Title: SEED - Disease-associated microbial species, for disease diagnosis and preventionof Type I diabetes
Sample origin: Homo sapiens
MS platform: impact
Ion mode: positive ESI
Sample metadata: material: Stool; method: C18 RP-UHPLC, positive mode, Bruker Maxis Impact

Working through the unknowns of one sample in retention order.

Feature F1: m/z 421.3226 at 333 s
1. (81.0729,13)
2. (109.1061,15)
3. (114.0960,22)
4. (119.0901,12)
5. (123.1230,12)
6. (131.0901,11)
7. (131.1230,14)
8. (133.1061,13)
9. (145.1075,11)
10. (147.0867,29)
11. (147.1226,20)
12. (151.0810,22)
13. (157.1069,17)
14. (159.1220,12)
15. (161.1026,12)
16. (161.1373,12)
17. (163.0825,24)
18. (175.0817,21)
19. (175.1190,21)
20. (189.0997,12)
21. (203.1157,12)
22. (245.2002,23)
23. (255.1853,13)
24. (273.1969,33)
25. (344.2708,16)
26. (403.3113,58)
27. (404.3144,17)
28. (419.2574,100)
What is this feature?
Mass differences fit H2O to 403.3113.

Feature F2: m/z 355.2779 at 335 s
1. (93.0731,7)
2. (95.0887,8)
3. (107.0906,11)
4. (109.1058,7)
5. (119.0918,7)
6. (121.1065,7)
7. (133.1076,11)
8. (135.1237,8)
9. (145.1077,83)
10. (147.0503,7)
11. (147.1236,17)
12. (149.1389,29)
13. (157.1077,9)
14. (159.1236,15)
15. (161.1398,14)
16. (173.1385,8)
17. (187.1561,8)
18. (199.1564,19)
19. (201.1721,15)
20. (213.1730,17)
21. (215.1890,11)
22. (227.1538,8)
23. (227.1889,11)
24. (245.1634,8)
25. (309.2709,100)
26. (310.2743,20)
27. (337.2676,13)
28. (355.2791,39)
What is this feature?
Mass differences fit H2O to 337.2676, CH2O2 to 309.2709. Fragments with one fitting formula: 161.1398 C6H17N4O+, 149.1389 C5H17N4O+, 147.1236 C5H15N4O+.

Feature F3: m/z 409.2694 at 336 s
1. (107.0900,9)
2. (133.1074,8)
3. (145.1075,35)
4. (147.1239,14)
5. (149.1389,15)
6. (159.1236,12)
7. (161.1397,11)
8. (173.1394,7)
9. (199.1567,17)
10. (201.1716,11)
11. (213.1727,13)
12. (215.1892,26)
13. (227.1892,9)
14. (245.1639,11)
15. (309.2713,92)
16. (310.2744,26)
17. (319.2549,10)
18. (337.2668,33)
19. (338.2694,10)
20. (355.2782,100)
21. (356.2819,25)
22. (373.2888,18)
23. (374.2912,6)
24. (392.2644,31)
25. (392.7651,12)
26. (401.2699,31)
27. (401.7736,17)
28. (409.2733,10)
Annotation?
Fragments with one fitting formula: 161.1397 C6H17N4O+, 149.1389 C5H17N4O+, 147.1239 C5H15N4O+.

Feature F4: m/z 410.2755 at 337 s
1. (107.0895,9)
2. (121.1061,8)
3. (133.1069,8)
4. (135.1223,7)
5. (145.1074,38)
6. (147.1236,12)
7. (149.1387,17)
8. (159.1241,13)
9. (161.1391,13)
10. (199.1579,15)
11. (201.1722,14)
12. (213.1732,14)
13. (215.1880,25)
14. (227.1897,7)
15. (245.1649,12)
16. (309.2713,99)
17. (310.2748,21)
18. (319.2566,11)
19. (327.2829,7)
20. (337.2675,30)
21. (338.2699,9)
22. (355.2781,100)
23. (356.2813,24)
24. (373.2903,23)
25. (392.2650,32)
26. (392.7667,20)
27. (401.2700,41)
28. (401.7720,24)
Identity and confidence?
Mass differences fit H2O to 392.2650. Fragments with one fitting formula: 161.1391 C6H17N4O+, 149.1387 C5H17N4O+, 147.1236 C5H15N4O+.

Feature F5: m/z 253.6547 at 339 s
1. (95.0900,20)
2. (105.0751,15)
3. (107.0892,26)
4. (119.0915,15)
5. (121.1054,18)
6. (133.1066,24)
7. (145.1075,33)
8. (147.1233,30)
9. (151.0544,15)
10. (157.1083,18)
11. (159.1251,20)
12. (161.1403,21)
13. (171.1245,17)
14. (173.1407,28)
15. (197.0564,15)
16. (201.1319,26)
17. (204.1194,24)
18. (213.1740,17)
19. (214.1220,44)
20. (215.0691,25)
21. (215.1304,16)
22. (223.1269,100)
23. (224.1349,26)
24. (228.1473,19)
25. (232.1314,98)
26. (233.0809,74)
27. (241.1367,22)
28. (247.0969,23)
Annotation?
Unassigned.

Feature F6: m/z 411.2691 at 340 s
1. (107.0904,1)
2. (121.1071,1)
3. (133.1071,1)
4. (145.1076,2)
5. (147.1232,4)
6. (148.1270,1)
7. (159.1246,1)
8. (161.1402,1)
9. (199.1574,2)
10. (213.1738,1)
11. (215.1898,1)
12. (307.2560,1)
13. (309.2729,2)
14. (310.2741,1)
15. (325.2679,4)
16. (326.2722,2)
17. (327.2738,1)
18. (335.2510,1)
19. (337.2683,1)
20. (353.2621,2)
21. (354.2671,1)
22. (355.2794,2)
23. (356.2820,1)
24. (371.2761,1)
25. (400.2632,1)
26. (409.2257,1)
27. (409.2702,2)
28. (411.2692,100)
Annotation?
Mass differences fit C2H2O3 to 337.2683, C3H2O3 to 325.2679. Fragments with one fitting formula: 161.1402 C6H17N4O+.

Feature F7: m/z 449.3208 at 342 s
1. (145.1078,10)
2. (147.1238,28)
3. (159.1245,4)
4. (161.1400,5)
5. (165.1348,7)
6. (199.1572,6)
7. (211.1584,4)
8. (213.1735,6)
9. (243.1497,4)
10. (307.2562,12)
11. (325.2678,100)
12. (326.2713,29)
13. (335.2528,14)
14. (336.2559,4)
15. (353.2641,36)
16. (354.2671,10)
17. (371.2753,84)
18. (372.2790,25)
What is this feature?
Mass differences fit C6H6 to 371.2753. Fragments with one fitting formula: 161.1400 C6H17N4O+, 147.1238 C5H15N4O+.

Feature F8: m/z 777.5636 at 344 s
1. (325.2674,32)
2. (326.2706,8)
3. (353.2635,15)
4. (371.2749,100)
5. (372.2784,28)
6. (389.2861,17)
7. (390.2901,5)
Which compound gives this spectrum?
A weak lead: PA 39:1;O2, C42H81O10P, [M+H]+. Confidence 0.63.

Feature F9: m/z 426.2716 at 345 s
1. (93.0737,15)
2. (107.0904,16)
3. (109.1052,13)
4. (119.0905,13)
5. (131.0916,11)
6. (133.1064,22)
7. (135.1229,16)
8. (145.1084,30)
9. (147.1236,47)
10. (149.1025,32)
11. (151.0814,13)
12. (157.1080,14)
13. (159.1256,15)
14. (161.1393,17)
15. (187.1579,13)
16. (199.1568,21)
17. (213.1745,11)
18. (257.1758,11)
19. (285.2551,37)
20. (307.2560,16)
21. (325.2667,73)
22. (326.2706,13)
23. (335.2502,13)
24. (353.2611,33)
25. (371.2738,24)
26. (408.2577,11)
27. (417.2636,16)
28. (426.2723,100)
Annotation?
Mass differences fit H2O to 408.2577, C2H8NO4P to 285.2551. Fragments with one fitting formula: 161.1393 C6H17N4O+, 147.1236 C5H15N4O+.

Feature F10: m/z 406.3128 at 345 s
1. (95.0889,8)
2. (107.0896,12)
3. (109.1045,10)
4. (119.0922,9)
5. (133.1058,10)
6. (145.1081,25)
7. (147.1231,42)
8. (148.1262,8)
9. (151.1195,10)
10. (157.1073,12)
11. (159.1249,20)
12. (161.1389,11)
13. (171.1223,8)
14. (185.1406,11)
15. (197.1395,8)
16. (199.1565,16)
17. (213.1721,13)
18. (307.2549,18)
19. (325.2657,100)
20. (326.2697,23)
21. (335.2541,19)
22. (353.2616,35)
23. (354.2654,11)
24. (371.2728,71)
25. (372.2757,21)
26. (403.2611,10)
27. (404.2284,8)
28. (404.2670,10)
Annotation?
Mass differences fit H2O + NH3 to 371.2728.

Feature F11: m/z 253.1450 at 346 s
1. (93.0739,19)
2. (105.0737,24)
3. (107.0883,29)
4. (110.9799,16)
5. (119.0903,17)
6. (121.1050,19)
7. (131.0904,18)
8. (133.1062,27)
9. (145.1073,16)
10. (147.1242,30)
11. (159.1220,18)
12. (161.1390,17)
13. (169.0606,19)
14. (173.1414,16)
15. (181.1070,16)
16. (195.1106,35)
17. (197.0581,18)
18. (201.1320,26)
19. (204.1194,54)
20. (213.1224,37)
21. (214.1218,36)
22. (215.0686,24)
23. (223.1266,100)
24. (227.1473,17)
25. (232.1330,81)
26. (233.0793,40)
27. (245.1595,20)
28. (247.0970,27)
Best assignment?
Mass differences fit C6H10O4 to 107.0883. Fragments with one fitting formula: 161.1390 C6H17N4O+, 147.1242 C5H15N4O+.

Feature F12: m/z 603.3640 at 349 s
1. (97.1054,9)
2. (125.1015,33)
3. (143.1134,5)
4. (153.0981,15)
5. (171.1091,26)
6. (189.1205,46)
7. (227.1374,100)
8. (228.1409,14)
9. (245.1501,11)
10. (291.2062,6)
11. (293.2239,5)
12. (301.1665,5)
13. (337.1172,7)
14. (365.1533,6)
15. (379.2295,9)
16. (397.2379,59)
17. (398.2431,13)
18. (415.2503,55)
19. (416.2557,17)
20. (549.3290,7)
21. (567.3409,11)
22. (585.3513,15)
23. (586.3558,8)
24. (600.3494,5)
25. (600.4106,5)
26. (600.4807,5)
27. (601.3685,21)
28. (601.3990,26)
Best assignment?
Mass differences fit H2O to 585.3513, 2 H2O to 567.3409.

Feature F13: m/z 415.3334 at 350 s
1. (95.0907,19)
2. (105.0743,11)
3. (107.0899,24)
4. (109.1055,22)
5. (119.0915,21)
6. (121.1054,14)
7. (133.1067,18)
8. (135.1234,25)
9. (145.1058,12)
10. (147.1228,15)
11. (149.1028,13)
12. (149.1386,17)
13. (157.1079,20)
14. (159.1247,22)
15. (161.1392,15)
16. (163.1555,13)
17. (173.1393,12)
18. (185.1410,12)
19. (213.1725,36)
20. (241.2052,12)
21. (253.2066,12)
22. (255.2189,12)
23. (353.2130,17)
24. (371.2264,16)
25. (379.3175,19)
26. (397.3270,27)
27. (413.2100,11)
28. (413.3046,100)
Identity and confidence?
Fragments with one fitting formula: 163.1555 C6H19N4O+, 161.1392 C6H17N4O+, 149.1386 C5H17N4O+.

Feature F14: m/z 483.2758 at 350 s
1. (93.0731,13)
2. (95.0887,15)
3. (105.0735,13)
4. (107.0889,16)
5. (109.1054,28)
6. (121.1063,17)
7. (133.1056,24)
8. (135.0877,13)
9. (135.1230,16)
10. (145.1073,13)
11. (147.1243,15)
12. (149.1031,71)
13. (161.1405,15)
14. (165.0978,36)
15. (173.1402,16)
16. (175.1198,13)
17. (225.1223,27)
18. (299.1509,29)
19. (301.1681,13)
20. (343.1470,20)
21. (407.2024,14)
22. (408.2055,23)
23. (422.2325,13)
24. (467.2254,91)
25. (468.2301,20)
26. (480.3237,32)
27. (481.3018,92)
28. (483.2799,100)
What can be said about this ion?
Fragments with one fitting formula: 161.1405 C6H17N4O+, 147.1243 C5H15N4O+.

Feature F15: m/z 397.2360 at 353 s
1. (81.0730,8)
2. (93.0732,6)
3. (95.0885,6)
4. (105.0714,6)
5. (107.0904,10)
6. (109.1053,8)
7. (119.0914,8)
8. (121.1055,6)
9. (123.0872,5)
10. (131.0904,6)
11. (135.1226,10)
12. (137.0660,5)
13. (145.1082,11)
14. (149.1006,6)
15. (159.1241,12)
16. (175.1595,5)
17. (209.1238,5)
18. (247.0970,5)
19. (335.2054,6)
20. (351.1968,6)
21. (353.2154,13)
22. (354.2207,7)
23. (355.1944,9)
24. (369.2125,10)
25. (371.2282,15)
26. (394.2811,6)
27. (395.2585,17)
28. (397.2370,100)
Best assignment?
Mass differences fit C2H6O to 351.1968.

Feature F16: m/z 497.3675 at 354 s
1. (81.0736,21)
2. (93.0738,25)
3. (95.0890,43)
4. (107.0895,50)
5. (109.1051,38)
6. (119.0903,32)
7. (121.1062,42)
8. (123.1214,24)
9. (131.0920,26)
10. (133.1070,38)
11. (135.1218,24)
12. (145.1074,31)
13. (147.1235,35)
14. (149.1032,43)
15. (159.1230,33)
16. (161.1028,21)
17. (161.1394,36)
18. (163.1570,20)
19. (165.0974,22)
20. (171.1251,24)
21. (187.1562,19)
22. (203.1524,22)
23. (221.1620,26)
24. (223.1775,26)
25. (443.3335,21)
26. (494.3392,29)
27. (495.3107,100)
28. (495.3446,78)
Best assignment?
Mass differences fit 3 H2O to 443.3335. Fragments with one fitting formula: 163.1570 C6H19N4O+, 161.1394 C6H17N4O+, 147.1235 C5H15N4O+.

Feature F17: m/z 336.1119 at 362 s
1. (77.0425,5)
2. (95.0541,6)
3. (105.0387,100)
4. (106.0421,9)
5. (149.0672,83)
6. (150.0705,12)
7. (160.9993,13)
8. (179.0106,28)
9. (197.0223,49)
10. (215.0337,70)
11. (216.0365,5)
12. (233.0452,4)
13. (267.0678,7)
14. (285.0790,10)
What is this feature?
Not annotated.

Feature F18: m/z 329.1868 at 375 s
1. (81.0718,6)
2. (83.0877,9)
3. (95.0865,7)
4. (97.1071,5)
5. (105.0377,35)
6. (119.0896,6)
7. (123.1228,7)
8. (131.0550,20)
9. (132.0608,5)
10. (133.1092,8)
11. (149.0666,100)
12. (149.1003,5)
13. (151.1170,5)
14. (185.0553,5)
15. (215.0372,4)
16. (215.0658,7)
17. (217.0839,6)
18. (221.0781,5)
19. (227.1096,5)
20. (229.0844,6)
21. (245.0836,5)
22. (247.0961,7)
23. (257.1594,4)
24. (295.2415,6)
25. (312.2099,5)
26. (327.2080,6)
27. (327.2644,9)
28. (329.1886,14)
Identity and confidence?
Fragments with one fitting formula: 95.0865 C7H11+, 81.0718 C6H9+.

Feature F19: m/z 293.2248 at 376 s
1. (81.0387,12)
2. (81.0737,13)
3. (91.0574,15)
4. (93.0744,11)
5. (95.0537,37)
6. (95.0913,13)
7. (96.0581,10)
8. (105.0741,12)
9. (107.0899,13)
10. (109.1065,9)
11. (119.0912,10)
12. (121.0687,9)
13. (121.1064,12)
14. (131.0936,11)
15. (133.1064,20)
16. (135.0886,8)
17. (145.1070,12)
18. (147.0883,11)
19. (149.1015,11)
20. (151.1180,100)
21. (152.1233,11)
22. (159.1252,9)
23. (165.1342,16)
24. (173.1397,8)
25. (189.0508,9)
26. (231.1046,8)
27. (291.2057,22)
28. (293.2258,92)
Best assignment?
No annotation.
